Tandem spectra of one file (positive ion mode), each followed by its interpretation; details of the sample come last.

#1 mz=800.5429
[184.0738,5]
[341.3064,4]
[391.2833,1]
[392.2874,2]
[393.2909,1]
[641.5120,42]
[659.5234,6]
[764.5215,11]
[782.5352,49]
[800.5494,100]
Peaks explained: 782.5352 C43H77NO9P+, 764.5215 C43H75NO8P+, 659.5234 C41H71O6+, 184.0738 C5H15NO4P+. Ion formula probably C43H79NO10P+. Class: Glycerophospholipids. Elutes at 4.6 min.

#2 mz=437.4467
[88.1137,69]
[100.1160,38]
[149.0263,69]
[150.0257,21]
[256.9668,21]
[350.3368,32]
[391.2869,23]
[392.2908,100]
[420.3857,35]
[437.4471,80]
Ion formula probably C28H57N2O+. Elutes at 4.6 min.

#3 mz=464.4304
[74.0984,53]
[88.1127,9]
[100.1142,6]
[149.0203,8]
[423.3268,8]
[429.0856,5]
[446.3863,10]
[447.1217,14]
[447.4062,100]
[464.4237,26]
Tentatively 2-[2-[2-(2-octadecoxyethoxy)ethoxy]ethoxy]ethanol, CCCCCCCCCCCCCCCCCCOCCOCCOCCOCCO or a related isomer (C26H54O5, [M+NH4]+). Elutes at 4.6 min.
Structure candidates for C26H54O5 [M+NH4]+, most likely first: 2-[2-[2-(2-octadecoxyethoxy)ethoxy]ethoxy]ethanol, CCCCCCCCCCCCCCCCCCOCCOCCOCCOCCO 59%; something else 41%

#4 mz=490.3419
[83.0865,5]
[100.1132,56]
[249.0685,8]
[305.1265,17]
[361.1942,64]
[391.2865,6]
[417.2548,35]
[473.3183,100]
Assigned ions: 473.3183 C29H46O3P+, 417.2548 C25H38O3P+, 361.1942 C21H30O3P+, 249.0685 C13H14O3P+, 83.0865 C6H11+. Ion formula probably C29H49NO3P+. Elutes at 4.6 min.
Structure candidates for C29H45O3P [M+NH4]+, most likely first: bis(2,4-ditert-butylphenyl) methyl phosphite, COP(Oc1ccc(C(C)(C)C)cc1C(C)(C)C)Oc1ccc(C(C)(C)C)cc1C(C)(C)C 30%; CC(C)(C)c1ccc(OP(C)(=O)Oc2ccc(C(C)(C)C)cc2C(C)(C)C)c(C(C)(C)C)c1 11%; something else 59%

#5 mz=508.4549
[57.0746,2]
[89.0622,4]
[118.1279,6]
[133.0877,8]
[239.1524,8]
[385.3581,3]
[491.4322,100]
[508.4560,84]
Tentatively 2-[2-[2-[2-(2-octadecoxyethoxy)ethoxy]ethoxy]ethoxy]ethanol, CCCCCCCCCCCCCCCCCCOCCOCCOCCOCCOCCO or a related isomer (C28H58O6, [M+NH4]+). Elutes at 4.5 min.
Structure candidates for C28H58O6 [M+NH4]+, most likely first: 2-[2-[2-[2-(2-octadecoxyethoxy)ethoxy]ethoxy]ethoxy]ethanol, CCCCCCCCCCCCCCCCCCOCCOCCOCCOCCOCCO 54%; CC(C)CCCCCCCCCCCCCCCOCCOCCOCCOCCOCCO 3%; something else 43%

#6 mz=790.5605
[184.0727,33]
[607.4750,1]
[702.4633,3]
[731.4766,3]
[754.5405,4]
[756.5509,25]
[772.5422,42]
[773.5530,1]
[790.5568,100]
Ion formula probably C42H81NO10P+. Elutes at 4.4 min.

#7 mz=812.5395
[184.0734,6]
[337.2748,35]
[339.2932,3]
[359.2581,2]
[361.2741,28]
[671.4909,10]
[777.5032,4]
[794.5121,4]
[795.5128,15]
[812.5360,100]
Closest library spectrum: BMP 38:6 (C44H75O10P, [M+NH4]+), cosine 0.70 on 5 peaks; too weak to name it. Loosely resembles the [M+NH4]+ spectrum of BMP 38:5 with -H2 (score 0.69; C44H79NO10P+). Mass differences fit NH3 to 795.5128, H2O + NH3 to 777.5032. Elutes at 4.6 min.

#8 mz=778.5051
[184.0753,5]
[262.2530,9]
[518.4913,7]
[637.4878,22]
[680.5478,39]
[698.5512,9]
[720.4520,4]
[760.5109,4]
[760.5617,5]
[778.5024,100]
Mass differences fit SO3 to 698.5512, C2H8NO4P to 637.4878. Elutes at 4.4 min.

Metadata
This injection: run type: pooled QC
Study: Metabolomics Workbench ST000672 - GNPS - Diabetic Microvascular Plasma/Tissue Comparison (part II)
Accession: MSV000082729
